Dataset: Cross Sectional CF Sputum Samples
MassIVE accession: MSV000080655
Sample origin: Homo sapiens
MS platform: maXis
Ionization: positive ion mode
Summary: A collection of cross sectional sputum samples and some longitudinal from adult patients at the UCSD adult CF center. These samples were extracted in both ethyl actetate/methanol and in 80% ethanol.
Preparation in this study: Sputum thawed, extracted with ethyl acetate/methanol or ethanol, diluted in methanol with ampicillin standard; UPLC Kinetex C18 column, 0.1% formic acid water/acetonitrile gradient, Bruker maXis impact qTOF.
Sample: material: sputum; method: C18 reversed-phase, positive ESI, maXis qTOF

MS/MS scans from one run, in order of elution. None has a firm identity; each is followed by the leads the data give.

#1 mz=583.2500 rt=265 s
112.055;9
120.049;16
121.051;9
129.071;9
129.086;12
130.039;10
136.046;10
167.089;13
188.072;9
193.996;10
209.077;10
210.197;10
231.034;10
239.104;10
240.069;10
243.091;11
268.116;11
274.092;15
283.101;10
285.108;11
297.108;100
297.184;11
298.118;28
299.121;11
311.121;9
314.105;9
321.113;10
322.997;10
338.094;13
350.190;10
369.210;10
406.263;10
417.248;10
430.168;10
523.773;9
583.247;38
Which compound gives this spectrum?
Small ions: 130.039 C7H4N3+, 129.071 C10H9+.

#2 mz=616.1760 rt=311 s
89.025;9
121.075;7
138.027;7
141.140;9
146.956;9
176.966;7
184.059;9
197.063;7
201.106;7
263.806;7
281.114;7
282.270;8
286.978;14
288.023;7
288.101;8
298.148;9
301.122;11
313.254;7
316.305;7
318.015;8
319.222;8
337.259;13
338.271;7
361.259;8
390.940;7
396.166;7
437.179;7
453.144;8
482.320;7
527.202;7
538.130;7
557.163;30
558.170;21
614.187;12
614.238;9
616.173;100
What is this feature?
Mass differences fit C6H6 to 538.130. Small ions: 141.140 C8H17N2+.

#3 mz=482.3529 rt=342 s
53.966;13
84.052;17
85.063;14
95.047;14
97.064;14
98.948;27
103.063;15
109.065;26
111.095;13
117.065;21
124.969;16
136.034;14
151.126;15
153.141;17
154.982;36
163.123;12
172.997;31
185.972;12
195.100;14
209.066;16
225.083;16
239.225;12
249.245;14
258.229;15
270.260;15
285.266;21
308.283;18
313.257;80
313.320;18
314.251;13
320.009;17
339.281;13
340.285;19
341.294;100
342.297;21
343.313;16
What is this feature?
Small ions: 117.065 C4H9N2O2+, 109.065 C7H9O+.
